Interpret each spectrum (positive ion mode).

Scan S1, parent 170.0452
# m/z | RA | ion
95.0122 | 1.00 | C5H3O2+ (loss of C2H5NO2)
124.0410 | 0.49 | 
170.0450 | 0.35 | precursor
88.9547 | 0.09 | 
144.0025 | 0.09 | 
152.0339 | 0.08 | C7H6NO3+ (loss of H2O)
153.0389 | 0.06 | 
160.0496 | 0.06 | 
130.0077 | 0.06 | 
152.0147 | 0.05 | 
156.0375 | 0.05 | 
148.0249 | 0.04 | 
141.0862 | 0.04 | 
146.9976 | 0.04 | 
Best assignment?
Ion formula C7H8NO4+; adduct and structure open. This scan alone may not settle the call. (p = 0.98). Eluted at 0.6 min.

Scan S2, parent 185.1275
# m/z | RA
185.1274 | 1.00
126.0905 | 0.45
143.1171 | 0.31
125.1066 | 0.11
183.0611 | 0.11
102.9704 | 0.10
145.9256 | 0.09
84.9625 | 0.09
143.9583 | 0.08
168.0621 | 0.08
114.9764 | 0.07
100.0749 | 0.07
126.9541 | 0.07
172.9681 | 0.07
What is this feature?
Ion formula C9H17N2O2+; adduct and structure open. This scan alone may not settle the call. Eluted at 0.8 min.

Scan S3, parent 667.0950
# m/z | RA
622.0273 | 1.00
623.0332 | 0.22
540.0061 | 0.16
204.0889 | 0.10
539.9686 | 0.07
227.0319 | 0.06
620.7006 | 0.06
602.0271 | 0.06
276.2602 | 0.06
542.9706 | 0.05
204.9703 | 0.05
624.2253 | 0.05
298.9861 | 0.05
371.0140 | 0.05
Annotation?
Tentative composition C25H20Cl2F7N8O2+. This scan alone may not settle the call. Eluted at 1.0 min.

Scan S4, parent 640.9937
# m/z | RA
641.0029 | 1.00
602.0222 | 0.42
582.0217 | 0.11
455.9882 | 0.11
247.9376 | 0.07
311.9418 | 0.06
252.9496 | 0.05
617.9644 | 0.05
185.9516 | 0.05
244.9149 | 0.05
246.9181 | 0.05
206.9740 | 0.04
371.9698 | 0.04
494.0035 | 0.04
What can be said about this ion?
Likely inorganic or metal-containing ion. (p = 0.65). Eluted at 1.1 min.

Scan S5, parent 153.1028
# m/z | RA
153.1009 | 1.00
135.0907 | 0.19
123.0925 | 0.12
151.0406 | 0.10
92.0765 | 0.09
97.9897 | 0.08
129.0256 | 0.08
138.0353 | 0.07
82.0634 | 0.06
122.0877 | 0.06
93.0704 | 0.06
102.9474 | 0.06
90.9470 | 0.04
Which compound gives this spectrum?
Tentative composition C8H13N2O+. Eluted at 1.1 min.

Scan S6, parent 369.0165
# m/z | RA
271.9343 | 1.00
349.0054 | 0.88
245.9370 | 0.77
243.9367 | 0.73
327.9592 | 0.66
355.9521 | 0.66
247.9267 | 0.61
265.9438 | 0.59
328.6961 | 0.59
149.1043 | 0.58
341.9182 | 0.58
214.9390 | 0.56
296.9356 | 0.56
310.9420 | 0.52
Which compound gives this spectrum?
Likely inorganic or metal-containing ion. (p = 0.65). Eluted at 2.5 min.

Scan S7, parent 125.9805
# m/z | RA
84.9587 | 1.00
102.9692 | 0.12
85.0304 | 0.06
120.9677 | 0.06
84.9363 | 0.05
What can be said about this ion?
Likely inorganic or metal-containing ion. (p = 0.65). Eluted at 2.8 min.

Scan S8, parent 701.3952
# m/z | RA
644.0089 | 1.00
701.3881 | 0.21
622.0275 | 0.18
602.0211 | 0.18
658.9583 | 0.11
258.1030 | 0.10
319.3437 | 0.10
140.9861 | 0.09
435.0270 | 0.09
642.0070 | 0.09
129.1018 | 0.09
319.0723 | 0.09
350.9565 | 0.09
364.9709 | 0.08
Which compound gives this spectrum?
Tentative composition C30H62NaO16+. Another ion of the same compound would help confirm this. Some main peaks are unassigned, so the spectrum may be mixed. Eluted at 3.0 min.

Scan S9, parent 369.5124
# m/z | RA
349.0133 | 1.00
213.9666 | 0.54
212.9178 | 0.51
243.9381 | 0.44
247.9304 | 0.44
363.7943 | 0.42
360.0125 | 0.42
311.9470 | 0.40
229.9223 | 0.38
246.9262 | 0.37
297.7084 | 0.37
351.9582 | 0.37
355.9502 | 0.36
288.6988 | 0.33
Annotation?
Likely inorganic or metal-containing ion. (p = 0.65). Eluted at 3.2 min.

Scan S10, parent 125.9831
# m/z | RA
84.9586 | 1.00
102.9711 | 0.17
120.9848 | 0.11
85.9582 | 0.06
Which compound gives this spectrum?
Likely calcium adduct ion: CaC3H4NO2+. (p = 0.89). Eluted at 5.0 min.

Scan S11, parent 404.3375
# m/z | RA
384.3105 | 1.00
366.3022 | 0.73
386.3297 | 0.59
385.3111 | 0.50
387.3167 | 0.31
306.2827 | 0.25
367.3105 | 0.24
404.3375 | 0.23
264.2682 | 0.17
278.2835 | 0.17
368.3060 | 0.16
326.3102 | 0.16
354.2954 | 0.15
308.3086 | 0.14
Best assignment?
Tentative composition C22H46NO5+. Eluted at 5.5 min.

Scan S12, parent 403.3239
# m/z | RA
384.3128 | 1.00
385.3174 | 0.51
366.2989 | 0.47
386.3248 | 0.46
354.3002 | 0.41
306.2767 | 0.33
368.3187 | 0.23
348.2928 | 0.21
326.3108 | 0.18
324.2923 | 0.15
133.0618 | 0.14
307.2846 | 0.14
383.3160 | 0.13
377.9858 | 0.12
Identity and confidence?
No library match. No formula scored well. Precursor loses HF to 383.3160. Eluted at 5.5 min.

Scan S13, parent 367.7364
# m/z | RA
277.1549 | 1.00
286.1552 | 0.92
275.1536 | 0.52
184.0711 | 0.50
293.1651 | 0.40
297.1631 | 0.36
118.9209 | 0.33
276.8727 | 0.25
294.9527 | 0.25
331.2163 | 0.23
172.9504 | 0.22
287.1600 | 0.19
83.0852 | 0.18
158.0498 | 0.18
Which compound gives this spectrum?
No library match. No formula scored well. Low-mass fragments fit 83.0852 C6H11+. Eluted at 6.1 min.

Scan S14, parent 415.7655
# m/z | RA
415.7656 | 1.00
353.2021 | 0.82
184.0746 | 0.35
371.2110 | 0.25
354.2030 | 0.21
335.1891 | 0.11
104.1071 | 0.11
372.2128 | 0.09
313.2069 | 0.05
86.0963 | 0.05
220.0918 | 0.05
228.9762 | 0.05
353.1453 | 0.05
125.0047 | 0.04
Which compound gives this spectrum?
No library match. No formula scored well. Low-mass fragments fit 104.1071 C5H14NO+, 86.0963 C5H12N+. Eluted at 6.2 min.

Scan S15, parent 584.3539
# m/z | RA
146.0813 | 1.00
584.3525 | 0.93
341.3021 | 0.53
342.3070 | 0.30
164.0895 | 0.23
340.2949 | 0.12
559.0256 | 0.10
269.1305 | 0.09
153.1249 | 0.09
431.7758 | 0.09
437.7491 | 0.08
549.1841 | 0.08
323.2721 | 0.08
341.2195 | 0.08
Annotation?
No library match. No formula scored well. Low-mass fragments fit 146.0813 C6H12NO3+. Eluted at 6.4 min.

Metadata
Sample origin: Homo sapiens
MS platform: impact
Preparation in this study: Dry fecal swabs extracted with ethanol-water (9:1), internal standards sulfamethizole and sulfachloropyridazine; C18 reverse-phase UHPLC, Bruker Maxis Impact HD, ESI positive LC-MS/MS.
Sample metadata: time: day 0; clinical group: healthy; method: C18 reverse phase, ESI positive, Maxis Impact HD; material: feces; extract: ethanol-water (9:1)
Data set: Malawi Legume Study
Tags: Stool, metabolomics
